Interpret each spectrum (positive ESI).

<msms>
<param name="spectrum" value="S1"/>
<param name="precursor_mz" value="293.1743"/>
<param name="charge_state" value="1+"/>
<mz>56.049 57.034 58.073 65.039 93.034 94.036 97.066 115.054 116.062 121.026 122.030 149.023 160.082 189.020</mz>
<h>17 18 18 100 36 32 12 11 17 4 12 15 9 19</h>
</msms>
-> Ion C17H25O4+, likely [M+H]+ of C17H24O4; structure open. RT = 9.7 min.
Assigned peaks: 149.023 C8H5O3+ (loss of C9H20O) | 116.062 C9H8+• | 115.054 C9H7+ (loss of C8H18O4) | 97.066 C6H9O+ (loss of C11H16O3) | 93.034 C6H5O+ | 65.039 C5H5+ | 57.034 C3H5O+
Candidates for C17H24O4 [M+H]+, with the chance of each: monoisononyl phthalate, CC(C)CCCCCCOC(=O)c1ccccc1C(=O)O (30%) | 2-nonoxycarbonylbenzoic acid, CCCCCCCCCOC(=O)c1ccccc1C(=O)O (10%) | 2-(6-methyloctoxycarbonyl)benzoic acid, CCC(C)CCCCCOC(=O)c1ccccc1C(=O)O (5%) | 2-O-(4-methylpentyl) 1-O-propyl benzene-1,2-dicarboxylate, CCCOC(=O)c1ccccc1C(=O)OCCCC(C)C (4%) | not listed (51%)

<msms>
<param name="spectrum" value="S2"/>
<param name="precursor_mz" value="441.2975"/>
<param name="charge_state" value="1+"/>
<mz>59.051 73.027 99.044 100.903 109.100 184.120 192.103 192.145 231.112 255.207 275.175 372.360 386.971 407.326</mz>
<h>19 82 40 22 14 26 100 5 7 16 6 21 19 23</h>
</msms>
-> Ion formula C26H42NaO4+; adduct and structure open. A better scan would help confirm this. Much of the strong signal is not assigned to this ion. RT = 9.6 min

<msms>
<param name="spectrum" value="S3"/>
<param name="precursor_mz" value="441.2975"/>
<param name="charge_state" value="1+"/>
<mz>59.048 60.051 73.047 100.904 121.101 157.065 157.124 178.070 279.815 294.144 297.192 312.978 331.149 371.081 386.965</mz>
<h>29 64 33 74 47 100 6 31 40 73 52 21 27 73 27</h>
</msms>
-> Tentative composition C26H42NaO4+. A better scan would help confirm this. Much of the strong signal is not assigned to this ion. RT = 9.7 min

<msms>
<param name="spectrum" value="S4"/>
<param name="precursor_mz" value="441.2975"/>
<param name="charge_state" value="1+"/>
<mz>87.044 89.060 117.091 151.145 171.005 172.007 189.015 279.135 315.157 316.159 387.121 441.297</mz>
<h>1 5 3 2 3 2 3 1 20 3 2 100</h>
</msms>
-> Likely Diisononyl phthalate, CC(C)CCCCCCOC(=O)c1ccccc1C(=O)OCCCCCCC(C)C or a close isomer (C26H42O4, [M+Na]+). RT = 9.5 min.
Assigned peaks: 441.297 C26H42NaO4+ precursor | 315.157 C17H24NaO4+ (loss of C9H18) | 189.015 C8H6NaO4+ | 117.091 C6H13O2+ | 87.044 C4H7O2+
Candidates for C26H42O4 [M+Na]+, with the chance of each: Diisononyl phthalate, CC(C)CCCCCCOC(=O)c1ccccc1C(=O)OCCCCCCC(C)C (49%) | Bis(3,5,5-trimethylhexyl) phthalate, CC(CCOC(=O)c1ccccc1C(=O)OCCC(C)CC(C)(C)C)CC(C)(C)C (12%) | bis(2,4-dimethylheptyl) benzene-1,2-dicarboxylate, CCCC(C)CC(C)COC(=O)c1ccccc1C(=O)OCC(C)CC(C)CCC (8%) | Dinonyl phthalate, CCCCCCCCCOC(=O)c1ccccc1C(=O)OCCCCCCCCC (5%) | Di(2,6-dimethyl-4-heptyl) phthalate, CC(C)CC(CC(C)C)OC(=O)c1ccccc1C(=O)OC(CC(C)C)CC(C)C (4%) | not listed (22%)

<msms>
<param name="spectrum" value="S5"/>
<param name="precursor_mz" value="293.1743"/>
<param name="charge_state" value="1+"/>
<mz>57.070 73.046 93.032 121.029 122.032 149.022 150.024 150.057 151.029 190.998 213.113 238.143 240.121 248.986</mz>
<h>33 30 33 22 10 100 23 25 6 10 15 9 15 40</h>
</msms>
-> Ion C17H25O4+, likely [M+H]+ of C17H24O4; structure open. RT = 9.7 min

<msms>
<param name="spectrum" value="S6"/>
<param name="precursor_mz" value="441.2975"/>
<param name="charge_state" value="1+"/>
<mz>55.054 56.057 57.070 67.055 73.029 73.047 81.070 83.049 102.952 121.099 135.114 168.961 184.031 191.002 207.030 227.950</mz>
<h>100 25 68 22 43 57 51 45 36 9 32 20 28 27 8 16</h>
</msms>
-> Tentative composition C26H42NaO4+. A better scan would help confirm this. RT = 9.7 min.
Assigned peaks: 83.049 C5H7O+ | 81.070 C6H9+ | 73.029 C3H5O2+ | 67.055 C5H7+ | 57.070 C4H9+ | 55.054 C4H7+
Candidates for C26H42O4 [M+Na]+, with the chance of each: Diisononyl phthalate, CC(C)CCCCCCOC(=O)c1ccccc1C(=O)OCCCCCCC(C)C (23%) | bis(2-ethylheptyl) benzene-1,2-dicarboxylate, CCCCCC(CC)COC(=O)c1ccccc1C(=O)OCC(CC)CCCCC (7%) | bis(2,5-dimethylheptyl) benzene-1,2-dicarboxylate, CCC(C)CCC(C)COC(=O)c1ccccc1C(=O)OCC(C)CCC(C)CC (6%) | bis(2-methyloctyl) benzene-1,2-dicarboxylate, CCCCCCC(C)COC(=O)c1ccccc1C(=O)OCC(C)CCCCCC (5%) | CCCCC(CC)CCOC(=O)c1ccccc1C(=O)OCC(C)CCC(C)CC (3%) | not listed (56%)

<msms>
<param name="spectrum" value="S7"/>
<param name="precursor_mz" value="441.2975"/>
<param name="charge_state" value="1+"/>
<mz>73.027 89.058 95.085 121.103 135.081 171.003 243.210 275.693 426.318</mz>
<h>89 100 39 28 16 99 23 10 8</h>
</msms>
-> Tentative composition C26H42NaO4+. A better scan would help confirm this. RT = 9.6 min

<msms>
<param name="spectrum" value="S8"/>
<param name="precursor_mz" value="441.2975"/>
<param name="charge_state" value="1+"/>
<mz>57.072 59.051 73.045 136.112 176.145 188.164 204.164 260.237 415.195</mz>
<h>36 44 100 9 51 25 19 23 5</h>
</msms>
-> Ion formula C26H42NaO4+; adduct and structure open. A better scan would help confirm this. Much of the strong signal is not assigned to this ion. RT = 9.6 min

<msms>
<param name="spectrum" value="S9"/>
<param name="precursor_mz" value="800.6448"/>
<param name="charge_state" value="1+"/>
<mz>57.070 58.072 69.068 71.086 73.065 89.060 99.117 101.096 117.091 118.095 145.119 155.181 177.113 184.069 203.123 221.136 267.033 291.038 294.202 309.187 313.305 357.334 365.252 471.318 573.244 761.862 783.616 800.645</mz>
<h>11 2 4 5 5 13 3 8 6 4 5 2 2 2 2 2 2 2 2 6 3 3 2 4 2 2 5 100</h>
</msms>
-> Tentative composition C42H90NO12+. RT = 9.7 min.
Assigned peaks: 800.645 C42H90NO12+ precursor | 783.616 C42H87O12+ (loss of NH3) | 471.318 C22H47O10+ | 365.252 C18H37O7+ | 117.091 C6H13O2+ | 101.096 C6H13O+ | 99.117 C7H15+ | 73.065 C4H9O+ | 71.086 C5H11+ | 57.070 C4H9+

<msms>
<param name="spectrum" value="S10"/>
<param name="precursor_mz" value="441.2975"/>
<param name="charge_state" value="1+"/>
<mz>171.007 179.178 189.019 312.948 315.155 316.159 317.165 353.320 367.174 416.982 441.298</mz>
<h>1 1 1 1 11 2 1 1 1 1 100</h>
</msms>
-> Likely Diisononyl phthalate, CC(C)CCCCCCOC(=O)c1ccccc1C(=O)OCCCCCCC(C)C or a close isomer (C26H42O4, [M+Na]+). RT = 9.6 min.
Assigned peaks: 441.298 C26H42NaO4+ precursor | 315.155 C17H24NaO4+ (loss of C9H18)
Candidates for C26H42O4 [M+Na]+, with the chance of each: Diisononyl phthalate, CC(C)CCCCCCOC(=O)c1ccccc1C(=O)OCCCCCCC(C)C (50%) | Bis(3,5,5-trimethylhexyl) phthalate, CC(CCOC(=O)c1ccccc1C(=O)OCCC(C)CC(C)(C)C)CC(C)(C)C (12%) | bis(2,4-dimethylheptyl) benzene-1,2-dicarboxylate, CCCC(C)CC(C)COC(=O)c1ccccc1C(=O)OCC(C)CC(C)CCC (8%) | Dinonyl phthalate, CCCCCCCCCOC(=O)c1ccccc1C(=O)OCCCCCCCCC (5%) | Di(2,6-dimethyl-4-heptyl) phthalate, CC(C)CC(CC(C)C)OC(=O)c1ccccc1C(=O)OC(CC(C)C)CC(C)C (4%) | not listed (21%)

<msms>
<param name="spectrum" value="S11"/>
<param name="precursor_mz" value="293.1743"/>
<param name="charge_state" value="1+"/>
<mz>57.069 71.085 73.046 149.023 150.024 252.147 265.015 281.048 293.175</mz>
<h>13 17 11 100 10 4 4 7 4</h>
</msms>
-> Ion C17H25O4+, likely [M+H]+ of C17H24O4; structure open. A better scan would help confirm this. RT = 9.7 min.
Assigned peaks: 293.175 C17H25O4+ precursor | 149.023 C8H5O3+ (loss of C9H20O) | 71.085 C5H11+ | 57.069 C4H9+
Candidates for C17H24O4 [M+H]+, with the chance of each: monoisononyl phthalate, CC(C)CCCCCCOC(=O)c1ccccc1C(=O)O (12%) | 1-O-butyl 2-O-pentyl benzene-1,2-dicarboxylate, CCCCCOC(=O)c1ccccc1C(=O)OCCCC (7%) | 2-nonoxycarbonylbenzoic acid, CCCCCCCCCOC(=O)c1ccccc1C(=O)O (4%) | not listed (77%)

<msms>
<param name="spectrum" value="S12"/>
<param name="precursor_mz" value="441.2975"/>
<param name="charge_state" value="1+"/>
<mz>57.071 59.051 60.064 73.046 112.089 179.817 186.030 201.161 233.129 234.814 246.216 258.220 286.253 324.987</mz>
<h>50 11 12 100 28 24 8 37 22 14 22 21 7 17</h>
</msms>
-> Tentative composition C26H42NaO4+. A better scan would help confirm this. RT = 9.7 min

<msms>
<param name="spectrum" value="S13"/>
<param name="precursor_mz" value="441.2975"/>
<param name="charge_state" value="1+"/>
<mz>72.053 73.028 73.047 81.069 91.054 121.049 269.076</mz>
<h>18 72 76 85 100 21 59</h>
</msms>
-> Ion formula C26H42NaO4+; adduct and structure open. A better scan would help confirm this. RT = 9.7 min

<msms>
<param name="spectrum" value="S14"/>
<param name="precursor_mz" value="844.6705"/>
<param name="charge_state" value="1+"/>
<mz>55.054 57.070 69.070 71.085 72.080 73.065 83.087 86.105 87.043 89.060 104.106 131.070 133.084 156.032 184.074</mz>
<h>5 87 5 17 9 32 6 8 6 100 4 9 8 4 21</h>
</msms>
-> Ion C44H94NO13+, likely [M+NH4]+ of C44H90O13; structure open. RT = 9.6 min.
Assigned peaks: 184.074 C9H12O4+• | 131.070 C6H11O3+ | 87.043 C4H7O2+ | 73.065 C4H9O+ | 71.085 C5H11+ | 69.070 C5H9+ | 57.070 C4H9+ | 55.054 C4H7+
Candidates for C44H90O13 [M+NH4]+, with the chance of each: CCCCCCCCCCOCCOCCOCCOCCOCCOCCOCCOCCOCCOCCOCCOCCOCCCCCCCCCC (30%) | CCCCCCCCCCCCOCCOCCOCCOCCOCCOCCOCCOCCOCCOCCOCCOCCOCCCCCCCC (17%) | CCCCCCCCCCCCCCCCOCCOCCOCCOCCOCCOCCOCCOCCOCCOCCOCCOCCOCCCC (3%) | CCCCCCCCCCCCCOCCOCCOCCOCCOCCOCCOCCOCCOCCOCCOCCOCCOCCCCCCC (3%) | not listed (47%)

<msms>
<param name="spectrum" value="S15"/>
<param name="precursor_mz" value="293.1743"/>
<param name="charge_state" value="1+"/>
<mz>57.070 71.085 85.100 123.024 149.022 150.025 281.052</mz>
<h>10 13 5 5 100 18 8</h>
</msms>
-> Ion C17H25O4+, likely [M+H]+ of C17H24O4; structure open. A better scan would help confirm this. RT = 9.7 min.
Assigned peaks: 149.022 C8H5O3+ (loss of C9H20O) | 71.085 C5H11+ | 57.070 C4H9+
Candidates for C17H24O4 [M+H]+, with the chance of each: monoisononyl phthalate, CC(C)CCCCCCOC(=O)c1ccccc1C(=O)O (12%) | 1-O-butyl 2-O-pentyl benzene-1,2-dicarboxylate, CCCCCOC(=O)c1ccccc1C(=O)OCCCC (7%) | 2-nonoxycarbonylbenzoic acid, CCCCCCCCCOC(=O)c1ccccc1C(=O)O (4%) | not listed (77%)

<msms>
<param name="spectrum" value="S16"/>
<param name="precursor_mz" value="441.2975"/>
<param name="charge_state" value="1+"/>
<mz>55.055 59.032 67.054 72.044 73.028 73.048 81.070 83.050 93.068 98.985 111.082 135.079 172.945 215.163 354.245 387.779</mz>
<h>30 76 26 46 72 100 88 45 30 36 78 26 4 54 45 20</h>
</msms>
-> Ion formula C26H42NaO4+; adduct and structure open. A better scan would help confirm this. RT = 9.6 min

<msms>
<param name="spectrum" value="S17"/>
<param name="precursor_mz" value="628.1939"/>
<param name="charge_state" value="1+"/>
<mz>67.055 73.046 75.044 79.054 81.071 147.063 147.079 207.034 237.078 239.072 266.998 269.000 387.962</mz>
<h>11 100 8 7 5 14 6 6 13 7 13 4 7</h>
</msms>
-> By mass alone: 81.071 C6H9+, 79.054 C6H7+, 75.044 C3H7O2+, 67.055 C5H7+. RT = 9.7 min

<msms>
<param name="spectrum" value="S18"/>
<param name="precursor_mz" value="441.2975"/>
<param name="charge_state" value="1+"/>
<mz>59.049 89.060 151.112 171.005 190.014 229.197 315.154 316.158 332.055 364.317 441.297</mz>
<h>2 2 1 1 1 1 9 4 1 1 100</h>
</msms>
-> Ion formula C26H42NaO4+; adduct and structure open. A better scan would help confirm this. RT = 9.6 min

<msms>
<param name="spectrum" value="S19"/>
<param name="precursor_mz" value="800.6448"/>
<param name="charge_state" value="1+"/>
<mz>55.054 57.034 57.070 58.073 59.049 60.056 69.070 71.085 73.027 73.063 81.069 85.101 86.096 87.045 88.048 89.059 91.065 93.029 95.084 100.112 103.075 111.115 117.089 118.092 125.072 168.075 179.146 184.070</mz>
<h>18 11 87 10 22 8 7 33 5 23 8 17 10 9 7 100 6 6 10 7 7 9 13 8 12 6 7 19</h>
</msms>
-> Ion C42H90NO12+, likely [M+NH4]+ of C42H86O12; structure open. RT = 9.7 min.
Assigned peaks: 103.075 C5H11O2+ | 87.045 C4H7O2+ | 85.101 C6H13+ | 71.085 C5H11+ | 69.070 C5H9+ | 59.049 C3H7O+ | 57.070 C4H9+ | 57.034 C3H5O+ | 55.054 C4H7+
Candidates for C42H86O12 [M+NH4]+, with the chance of each: CCCCCCCCCCCCCCCCOCCOCCOCCOCCOCCOCCOCCOCCOCCOCCOCCOCCCC (21%) | not listed (79%)

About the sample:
Mass spectrometer: 6545 Q-TOF LC/MS
Sample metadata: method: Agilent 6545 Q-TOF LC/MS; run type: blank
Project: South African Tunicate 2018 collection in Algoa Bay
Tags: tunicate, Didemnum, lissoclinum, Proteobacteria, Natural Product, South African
